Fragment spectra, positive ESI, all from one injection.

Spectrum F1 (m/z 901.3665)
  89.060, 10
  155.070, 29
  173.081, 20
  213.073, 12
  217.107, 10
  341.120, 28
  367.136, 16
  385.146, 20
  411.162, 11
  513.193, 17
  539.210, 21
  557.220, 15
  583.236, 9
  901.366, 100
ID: Small ions: 89.060 C4H9O2+. No formula scored well. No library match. tR 4.7 min.

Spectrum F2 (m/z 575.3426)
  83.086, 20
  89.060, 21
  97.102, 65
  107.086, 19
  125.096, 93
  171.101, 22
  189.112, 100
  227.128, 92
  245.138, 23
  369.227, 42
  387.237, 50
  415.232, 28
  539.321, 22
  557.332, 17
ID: Ion formula probably C29H51O11+. tR 4.8 min.
Peak assignments: 557.332: C29H49O10+ loss of H2O; 539.321: C29H47O9+ loss of 2 H2O; 415.232: C21H35O8+; 387.237: C20H35O7+; 369.227: C20H33O6+; 245.138: C12H21O5+; 227.128: C12H19O4+; 189.112: C9H17O4+; 171.101: C9H15O3+; 125.096: C8H13O+; 107.086: C8H11+; 97.102: C7H13+; 89.060: C4H9O2+; 83.086: C6H11+

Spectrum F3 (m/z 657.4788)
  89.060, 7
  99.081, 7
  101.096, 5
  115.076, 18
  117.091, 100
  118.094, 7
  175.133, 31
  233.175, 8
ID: [M+H]+ of C33H68O12, probably PPG (11), CC(O)COC(C)COC(C)COC(C)COC(C)COC(C)COC(C)COC(C)COC(C)COC(C)COC(C)CO. Estimated probability 0.89. tR 4.8 min.
Structure candidates for C33H68O12 [M+H]+, most likely first: PPG (11), CC(O)COC(C)COC(C)COC(C)COC(C)COC(C)COC(C)COC(C)COC(C)COC(C)COC(C)CO, p=89%; other, p=11%
Peak assignments: 233.175: C12H25O4+; 175.133: C9H19O3+; 117.091: C6H13O2+; 115.076: C6H11O2+; 101.096: C6H13O+; 99.081: C6H11O+; 89.060: C4H9O2+ from *COC(C)CO

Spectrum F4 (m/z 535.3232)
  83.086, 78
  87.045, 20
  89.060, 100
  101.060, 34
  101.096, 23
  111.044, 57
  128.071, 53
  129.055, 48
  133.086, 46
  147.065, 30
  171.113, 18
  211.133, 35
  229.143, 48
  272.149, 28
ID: Small ions: 129.055 C6H9O3+, 128.071 C6H10NO2+, 111.044 C6H7O2+, 101.096 C6H13O+, 101.060 C5H9O2+, 89.060 C4H9O2+, 87.045 C4H7O2+, 83.086 C6H11+. No formula scored well. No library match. tR 4.8 min.

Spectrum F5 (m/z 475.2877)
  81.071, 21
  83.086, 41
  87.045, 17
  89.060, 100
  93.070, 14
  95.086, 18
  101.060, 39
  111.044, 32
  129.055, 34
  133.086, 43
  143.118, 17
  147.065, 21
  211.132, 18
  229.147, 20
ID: Likely formula C24H42O9 ([M+H]+, ion C24H43O9+). This scan alone may not settle the call. Estimated probability 0.76. tR 4.8 min.
Peak assignments: 211.132: C12H19O3+; 147.065: C6H11O4+; 129.055: C6H9O3+; 111.044: C6H7O2+; 101.060: C5H9O2+; 95.086: C7H11+; 93.070: C7H9+; 89.060: C4H9O2+; 87.045: C4H7O2+; 83.086: C6H11+; 81.071: C6H9+

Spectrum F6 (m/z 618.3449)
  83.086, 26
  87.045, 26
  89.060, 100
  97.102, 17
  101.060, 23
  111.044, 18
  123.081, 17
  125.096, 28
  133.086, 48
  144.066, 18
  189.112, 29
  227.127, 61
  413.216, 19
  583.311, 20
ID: Losses from the precursor: H2O + NH3 to 583.311. Small ions: 144.066 C6H10NO3+, 125.096 C8H13O+, 123.081 C8H11O+, 111.044 C6H7O2+, 101.060 C5H9O2+, 97.102 C7H13+, 89.060 C4H9O2+, 87.045 C4H7O2+, 83.086 C6H11+. No formula scored well. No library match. tR 4.8 min.

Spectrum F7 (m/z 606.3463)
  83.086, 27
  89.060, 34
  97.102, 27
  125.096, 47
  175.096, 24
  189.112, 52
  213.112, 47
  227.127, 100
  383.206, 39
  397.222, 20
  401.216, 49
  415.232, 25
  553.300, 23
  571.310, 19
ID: Ion formula probably C29H52NO12+. tR 4.8 min.
Peak assignments: 397.222: C21H33O7+; 227.127: C12H19O4+; 213.112: C11H17O4+; 189.112: C9H17O4+; 175.096: C8H15O4+; 125.096: C8H13O+; 97.102: C7H13+; 89.060: C4H9O2+; 83.086: C6H11+

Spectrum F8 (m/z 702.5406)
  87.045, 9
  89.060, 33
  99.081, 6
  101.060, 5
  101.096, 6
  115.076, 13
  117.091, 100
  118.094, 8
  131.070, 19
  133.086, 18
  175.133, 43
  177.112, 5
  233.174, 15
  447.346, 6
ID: Small ions: 131.070 C6H11O3+, 117.091 C6H13O2+, 115.076 C6H11O2+, 101.096 C6H13O+, 101.060 C5H9O2+, 99.081 C6H11O+, 89.060 C4H9O2+, 87.045 C4H7O2+. No formula scored well. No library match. tR 4.8 min.

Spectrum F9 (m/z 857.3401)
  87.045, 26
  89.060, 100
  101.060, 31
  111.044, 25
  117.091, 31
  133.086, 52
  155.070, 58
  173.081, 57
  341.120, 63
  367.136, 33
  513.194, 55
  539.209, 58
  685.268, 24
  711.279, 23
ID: Ion formula probably C38H58NaO20+. This spectrum alone may not be enough to confirm it. Estimated probability 0.57. tR 4.7 min.
Structure candidates for C38H58O20 [M+Na]+, most likely first: CC(=O)OC(C)CC(=O)OC(C)CC(=O)OC(C)CC(=O)OC(C)CC(=O)OC(C)CC(=O)OC(C)CC(=O)OC(C)CC(=O)OC(C)CC(=O)OC(C)CC(=O)O (in silico), p=12%; other, p=88%
Peak assignments: 685.268: C30H46NaO16+; 513.194: C22H34NaO12+; 367.136: C16H24NaO8+; 341.120: C14H22NaO8+; 173.081: C8H13O4+; 155.070: C8H11O3+; 117.091: C6H13O2+; 111.044: C6H7O2+; 101.060: C5H9O2+; 89.060: C4H9O2+; 87.045: C4H7O2+

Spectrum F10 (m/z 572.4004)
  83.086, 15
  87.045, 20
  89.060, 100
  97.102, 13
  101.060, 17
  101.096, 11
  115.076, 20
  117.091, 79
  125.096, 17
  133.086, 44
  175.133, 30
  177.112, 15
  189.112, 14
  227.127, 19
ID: Ion formula probably C27H58NO11+. This spectrum alone may not be enough to confirm it. Estimated probability 0.58. tR 4.8 min.
Peak assignments: 189.112: C9H17O4+; 175.133: C9H19O3+; 125.096: C8H13O+; 117.091: C6H13O2+; 115.076: C6H11O2+; 101.096: C6H13O+; 101.060: C5H9O2+; 97.102: C7H13+; 89.060: C4H9O2+; 87.045: C4H7O2+; 83.086: C6H11+

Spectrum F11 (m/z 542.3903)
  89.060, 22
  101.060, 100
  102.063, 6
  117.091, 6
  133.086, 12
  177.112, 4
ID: Ion formula probably C26H56NO10+. Estimated probability 0.64. tR 4.8 min.
Peak assignments: 117.091: C6H13O2+; 101.060: C5H9O2+; 89.060: C4H9O2+

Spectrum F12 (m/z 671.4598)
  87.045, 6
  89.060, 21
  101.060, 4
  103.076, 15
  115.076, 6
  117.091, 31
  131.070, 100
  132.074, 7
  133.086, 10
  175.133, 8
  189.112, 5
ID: Small ions: 131.070 C6H11O3+, 117.091 C6H13O2+, 115.076 C6H11O2+, 103.076 C5H11O2+, 89.060 C4H9O2+, 87.045 C4H7O2+. No formula scored well. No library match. tR 4.8 min.

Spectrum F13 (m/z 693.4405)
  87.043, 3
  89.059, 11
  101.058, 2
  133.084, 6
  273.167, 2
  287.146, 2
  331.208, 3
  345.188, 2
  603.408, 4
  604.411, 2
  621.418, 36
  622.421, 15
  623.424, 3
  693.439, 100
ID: Likely formula C33H66O13 ([M+Na]+, ion C33H66NaO13+). This ion alone may not settle the call. Estimated probability 0.89. tR 4.8 min.
Peak assignments: 693.439: C33H66NaO13+ (precursor); 621.418: C30H62NaO11+ loss of C3H4O2; 603.408: C30H60NaO10+ loss of C3H6O3; 273.167: C12H26NaO5+

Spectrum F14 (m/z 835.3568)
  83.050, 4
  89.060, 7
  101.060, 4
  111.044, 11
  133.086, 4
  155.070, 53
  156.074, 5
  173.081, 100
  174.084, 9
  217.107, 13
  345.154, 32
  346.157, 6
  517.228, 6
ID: Small ions: 111.044 C6H7O2+, 89.060 C4H9O2+. No formula scored well. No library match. tR 4.7 min.

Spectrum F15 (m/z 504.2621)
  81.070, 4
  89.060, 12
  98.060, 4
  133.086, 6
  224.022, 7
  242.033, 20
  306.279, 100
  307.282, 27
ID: Ion formula probably C24H42NO8S+. Estimated probability 0.56. tR 4.8 min.
Structure candidates, most likely first: CCCCCCCCCCCCCC=CC=CC(=O)NCCOC(=O)CC(C(=O)O)S(=O)(=O)O as [M+H]+, p=20%; CCCCCCC(O)CC=CCCCCCCCC(=O)NCCOC(=O)C(CC(=O)O)S(=O)(=O)O as [M+H-H2O]+, p=3%; other, p=77%
Peak assignments: 306.279: C20H36NO+; 242.033: C6H12NO7S+; 224.022: C6H10NO6S+; 98.060: C5H8NO+; 89.060: C4H9O2+; 81.070: C6H9+

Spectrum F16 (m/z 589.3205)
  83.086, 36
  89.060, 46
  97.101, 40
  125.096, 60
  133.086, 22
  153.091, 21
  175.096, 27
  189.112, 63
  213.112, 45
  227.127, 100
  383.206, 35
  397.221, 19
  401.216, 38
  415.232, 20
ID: Ion formula probably C29H49O12+. tR 4.8 min.
Peak assignments: 227.127: C12H19O4+; 213.112: C11H17O4+; 189.112: C9H17O4+; 175.096: C8H15O4+; 153.091: C9H13O2+; 125.096: C8H13O+; 97.101: C7H13+; 89.060: C4H9O2+; 83.086: C6H11+

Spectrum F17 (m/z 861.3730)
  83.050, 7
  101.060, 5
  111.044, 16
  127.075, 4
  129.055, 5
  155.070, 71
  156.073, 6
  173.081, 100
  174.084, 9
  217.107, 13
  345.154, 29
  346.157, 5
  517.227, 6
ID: Small ions: 129.055 C6H9O3+, 111.044 C6H7O2+, 83.050 C5H7O+. No formula scored well. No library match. tR 4.7 min.

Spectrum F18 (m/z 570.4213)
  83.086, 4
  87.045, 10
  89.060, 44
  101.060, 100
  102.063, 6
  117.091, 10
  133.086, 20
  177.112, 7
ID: Ion formula probably C28H60NO10+. This spectrum alone may not be enough to confirm it. Estimated probability 0.71. tR 4.7 min.
Structure candidates for C28H56O10 [M+NH4]+, most likely first: CCCCCCCCCCCC(=O)OCCOCCOCCOCCOCCOCCOCCOCCO, p=43%; other, p=57%
Peak assignments: 117.091: C6H13O2+; 101.060: C5H9O2+; 89.060: C4H9O2+; 87.045: C4H7O2+; 83.086: C6H11+

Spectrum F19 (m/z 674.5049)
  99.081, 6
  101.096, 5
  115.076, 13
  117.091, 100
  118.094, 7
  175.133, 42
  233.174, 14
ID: [M+NH4]+ of C33H68O12, probably PPG (11), CC(O)COC(C)COC(C)COC(C)COC(C)COC(C)COC(C)COC(C)COC(C)COC(C)COC(C)CO. Estimated probability 0.71. tR 4.8 min.
Structure candidates for C33H68O12 [M+NH4]+, most likely first: PPG (11), CC(O)COC(C)COC(C)COC(C)COC(C)COC(C)COC(C)COC(C)COC(C)COC(C)COC(C)CO, p=71%; other, p=29%
Peak assignments: 233.174: C12H25O4+; 175.133: C9H19O3+; 117.091: C6H13O2+; 115.076: C6H11O2+; 101.096: C6H13O+; 99.081: C6H11O+

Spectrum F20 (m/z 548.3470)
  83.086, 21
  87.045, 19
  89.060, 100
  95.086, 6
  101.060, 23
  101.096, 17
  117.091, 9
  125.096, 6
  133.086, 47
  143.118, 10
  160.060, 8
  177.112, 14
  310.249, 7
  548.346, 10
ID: Small ions: 125.096 C8H13O+, 117.091 C6H13O2+, 101.096 C6H13O+, 101.060 C5H9O2+, 95.086 C7H11+, 89.060 C4H9O2+, 87.045 C4H7O2+, 83.086 C6H11+. No formula scored well. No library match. tR 4.8 min.

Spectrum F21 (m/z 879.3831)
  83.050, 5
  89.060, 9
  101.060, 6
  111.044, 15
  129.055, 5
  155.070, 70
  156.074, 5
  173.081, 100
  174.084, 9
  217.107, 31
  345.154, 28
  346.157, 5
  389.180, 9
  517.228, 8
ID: Small ions: 111.044 C6H7O2+, 101.060 C5H9O2+, 89.060 C4H9O2+, 83.050 C5H7O+. No formula scored well. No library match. tR 4.7 min.

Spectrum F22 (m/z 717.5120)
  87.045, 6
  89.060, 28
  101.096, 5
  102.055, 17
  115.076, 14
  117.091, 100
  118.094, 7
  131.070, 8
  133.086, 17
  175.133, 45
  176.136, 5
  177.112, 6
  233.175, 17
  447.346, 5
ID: Small ions: 131.070 C6H11O3+, 117.091 C6H13O2+, 115.076 C6H11O2+, 102.055 C4H8NO2+, 101.096 C6H13O+, 89.060 C4H9O2+, 87.045 C4H7O2+. No formula scored well. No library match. tR 4.8 min.

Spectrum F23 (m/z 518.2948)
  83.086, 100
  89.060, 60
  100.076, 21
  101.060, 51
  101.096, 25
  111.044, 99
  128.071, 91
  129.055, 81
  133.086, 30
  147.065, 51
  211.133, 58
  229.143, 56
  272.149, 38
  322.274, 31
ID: Ion formula probably C25H44NO10+. This spectrum alone may not be enough to confirm it. Estimated probability 0.64. tR 4.8 min.
Peak assignments: 322.274: C20H36NO2+; 229.143: C12H21O4+; 211.133: C12H19O3+; 147.065: C6H11O4+; 129.055: C6H9O3+; 111.044: C6H7O2+; 101.096: C6H13O+; 101.060: C5H9O2+; 89.060: C4H9O2+; 83.086: C6H11+

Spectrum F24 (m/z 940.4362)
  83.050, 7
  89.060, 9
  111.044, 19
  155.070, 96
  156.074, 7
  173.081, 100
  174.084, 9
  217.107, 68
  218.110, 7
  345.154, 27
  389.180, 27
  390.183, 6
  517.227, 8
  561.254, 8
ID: Small ions: 111.044 C6H7O2+, 89.060 C4H9O2+, 83.050 C5H7O+. No formula scored well. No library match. tR 4.7 min.

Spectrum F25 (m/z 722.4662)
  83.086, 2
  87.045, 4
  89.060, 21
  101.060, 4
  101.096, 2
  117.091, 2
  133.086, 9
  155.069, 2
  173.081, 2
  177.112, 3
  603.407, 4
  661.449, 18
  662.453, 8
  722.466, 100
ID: Small ions: 173.081 C8H13O4+, 117.091 C6H13O2+, 101.096 C6H13O+, 101.060 C5H9O2+, 89.060 C4H9O2+, 87.045 C4H7O2+, 83.086 C6H11+. No formula scored well. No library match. tR 4.8 min.

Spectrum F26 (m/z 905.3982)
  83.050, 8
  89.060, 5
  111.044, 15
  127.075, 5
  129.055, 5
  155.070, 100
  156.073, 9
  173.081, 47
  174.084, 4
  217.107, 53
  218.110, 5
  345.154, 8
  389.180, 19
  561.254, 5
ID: Small ions: 129.055 C6H9O3+, 127.075 C7H11O2+, 111.044 C6H7O2+, 83.050 C5H7O+. No formula scored well. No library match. tR 4.7 min.

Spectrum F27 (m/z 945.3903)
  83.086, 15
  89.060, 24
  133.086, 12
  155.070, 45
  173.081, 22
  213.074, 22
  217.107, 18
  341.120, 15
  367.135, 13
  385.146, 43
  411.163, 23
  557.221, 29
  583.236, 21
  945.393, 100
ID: Small ions: 89.060 C4H9O2+, 83.086 C6H11+. No formula scored well. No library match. tR 4.7 min.

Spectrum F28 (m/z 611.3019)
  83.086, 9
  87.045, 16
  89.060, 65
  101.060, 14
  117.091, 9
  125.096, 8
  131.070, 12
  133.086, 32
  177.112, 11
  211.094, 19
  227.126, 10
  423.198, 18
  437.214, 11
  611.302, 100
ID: Ion formula probably C29H48NaO12+. tR 4.8 min.
Peak assignments: 611.302: C29H48NaO12+ (precursor); 227.126: C10H20NaO4+; 211.094: C9H16NaO4+; 131.070: C6H11O3+; 125.096: C8H13O+; 117.091: C6H13O2+; 101.060: C5H9O2+; 89.060: C4H9O2+; 87.045: C4H7O2+; 83.086: C6H11+

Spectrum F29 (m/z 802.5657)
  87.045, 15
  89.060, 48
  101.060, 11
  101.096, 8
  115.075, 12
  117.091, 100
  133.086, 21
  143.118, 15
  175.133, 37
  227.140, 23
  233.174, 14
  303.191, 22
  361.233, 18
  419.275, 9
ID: Small ions: 117.091 C6H13O2+, 115.075 C6H11O2+, 101.096 C6H13O+, 101.060 C5H9O2+, 89.060 C4H9O2+, 87.045 C4H7O2+. No formula scored well. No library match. tR 4.7 min.

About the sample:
Species: Homo sapiens
Instrument: Q Exactive
Preparation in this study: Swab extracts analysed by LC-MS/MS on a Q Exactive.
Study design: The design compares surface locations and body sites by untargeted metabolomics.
Area: left
Material: skin swab
Data set: MS Human habitat Group 3
